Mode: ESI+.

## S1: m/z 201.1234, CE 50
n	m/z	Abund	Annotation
1	186.0998	100
2	201.1233	33	C9H17N2O3+ precursor
3	80.9484	15
4	82.9455	15
5	137.0710	9	C7H9N2O+ loss of C2H8O2
6	150.0788	6
7	165.1022	6	C9H13N2O+ loss of 2 H2O
Annotation: C9H17N2O3+; most likely C9H16N2O3 as [M+H]+. No structure assigned. The spectrum may be mixed. Observed at 48 s.
Chance of each structure for C9H16N2O3 [M+H]+: CN=C1CC(O)(CO)CC(N)=C1OC (in silico) (0.13); something else (0.87)

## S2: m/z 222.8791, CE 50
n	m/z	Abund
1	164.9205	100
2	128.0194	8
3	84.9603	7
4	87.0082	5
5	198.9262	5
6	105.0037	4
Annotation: Likely inorganic or metal-containing ion. Observed at 47 s.

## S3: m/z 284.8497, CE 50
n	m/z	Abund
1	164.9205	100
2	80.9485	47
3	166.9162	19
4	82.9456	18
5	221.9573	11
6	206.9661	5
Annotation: Likely inorganic or metal-containing ion. The spectrum may be mixed. Observed at 46 s.

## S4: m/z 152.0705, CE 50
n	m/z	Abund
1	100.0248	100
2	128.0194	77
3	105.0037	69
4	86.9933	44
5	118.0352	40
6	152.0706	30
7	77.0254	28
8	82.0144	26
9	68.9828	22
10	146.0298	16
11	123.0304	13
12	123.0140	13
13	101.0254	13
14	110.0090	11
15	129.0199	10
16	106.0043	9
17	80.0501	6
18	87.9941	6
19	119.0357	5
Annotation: Best ion formula, uncertain: C8H10NO2+. Some main peaks are unassigned, so the spectrum may be mixed. The spectrum may be mixed. Observed at 47 s.

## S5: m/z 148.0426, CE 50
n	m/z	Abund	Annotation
1	74.0066	100	C2H4NS+ loss of C3H6O2
2	87.0446	65	C4H7O2+ loss of CH3NS
3	84.0450	60	C4H6NO+ loss of CH4OS
4	120.0116	47	C3H6NO2S+ loss of C2H4
5	148.0430	28	C5H10NO2S+ precursor
6	88.0480	23
7	85.0290	23	C4H5O2+ loss of CH5NS
8	102.0012	19	C3H4NOS+ loss of C2H6O
9	123.9645	18
10	62.0608	15	C2H8NO+ loss of C3H2OS
11	60.0815	14	C3H10N+ loss of C2O2S
12	58.0659	10	C3H8N+ loss of C2H2O2S
13	64.9280	10
14	61.0114	10	C2H5S+ loss of C3H5NO2
15	102.0554	9	C4H8NO2+ loss of CH2S
16	61.0849	8
17	130.0500	5
18	91.0548	5
19	63.0270	5	C2H7S+ loss of C3H3NO2
20	72.0814	5	C4H10N+ loss of CO2S
21	124.0152	5
22	102.0918	4
Annotation: C5H10NO2S+; most likely C5H9NO2S as [M+H]+. No structure assigned. The spectrum may be mixed. Observed at 48 s.

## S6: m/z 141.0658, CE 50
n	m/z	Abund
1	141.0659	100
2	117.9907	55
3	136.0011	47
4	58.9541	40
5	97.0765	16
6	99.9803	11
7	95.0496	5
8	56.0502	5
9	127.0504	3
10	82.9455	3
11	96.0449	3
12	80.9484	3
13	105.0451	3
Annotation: Best ion formula, uncertain: C6H9N2O2+. This spectrum alone may not be enough to confirm it. Some main peaks are unassigned, so the spectrum may be mixed. The spectrum may be mixed. Observed at 47 s.

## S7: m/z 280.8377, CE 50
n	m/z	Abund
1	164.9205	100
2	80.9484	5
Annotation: Likely inorganic or metal-containing ion. Observed at 49 s.

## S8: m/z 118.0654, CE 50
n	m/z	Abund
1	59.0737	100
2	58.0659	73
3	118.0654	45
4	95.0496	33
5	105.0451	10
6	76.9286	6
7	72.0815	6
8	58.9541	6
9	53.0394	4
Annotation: The ion is C8H8N+. The spectrum may be mixed. Observed at 48 s.

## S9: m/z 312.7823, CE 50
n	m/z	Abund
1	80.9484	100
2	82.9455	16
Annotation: Likely inorganic or metal-containing ion. Observed at 48 s.

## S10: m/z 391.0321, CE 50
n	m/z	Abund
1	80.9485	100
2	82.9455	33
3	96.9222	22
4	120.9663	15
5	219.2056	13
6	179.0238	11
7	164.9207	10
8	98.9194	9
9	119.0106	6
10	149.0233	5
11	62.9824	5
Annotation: Likely inorganic or metal-containing ion. The spectrum may be mixed. Observed at 48 s.

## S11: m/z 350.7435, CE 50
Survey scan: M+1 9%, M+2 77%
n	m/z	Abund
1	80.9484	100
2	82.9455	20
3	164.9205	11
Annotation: Likely inorganic or metal-containing ion. Observed at 47 s.

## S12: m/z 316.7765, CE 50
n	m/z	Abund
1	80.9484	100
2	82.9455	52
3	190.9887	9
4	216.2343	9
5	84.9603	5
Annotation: Likely inorganic or metal-containing ion. Observed at 47 s.

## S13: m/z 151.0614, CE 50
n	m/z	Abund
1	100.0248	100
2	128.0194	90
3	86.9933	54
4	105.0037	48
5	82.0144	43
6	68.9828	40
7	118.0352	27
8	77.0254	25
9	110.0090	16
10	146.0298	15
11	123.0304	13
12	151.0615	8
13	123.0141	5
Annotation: Best ion formula, uncertain: C6H7N4O+. This spectrum alone may not be enough to confirm it. Some main peaks are unassigned, so the spectrum may be mixed. The spectrum may be mixed. Observed at 47 s.

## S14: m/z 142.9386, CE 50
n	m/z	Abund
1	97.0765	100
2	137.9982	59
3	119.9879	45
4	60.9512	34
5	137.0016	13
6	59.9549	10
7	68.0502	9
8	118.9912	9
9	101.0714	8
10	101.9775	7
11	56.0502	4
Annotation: Likely inorganic or metal-containing ion. This scan alone may not settle the call. The spectrum may be mixed. Observed at 48 s.

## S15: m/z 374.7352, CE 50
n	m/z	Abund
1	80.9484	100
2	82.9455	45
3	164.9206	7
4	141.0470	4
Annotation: Likely inorganic or metal-containing ion. Observed at 48 s.

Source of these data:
Instrument: Thermo Q Exactive HF hybrid Orbitrap
Run type: pooled QC
Run details: material: Phytoplankton
Dataset: Kīlauea lava fuels phytoplankton bloom in the North Pacific Ocean - study of particulate metabolites
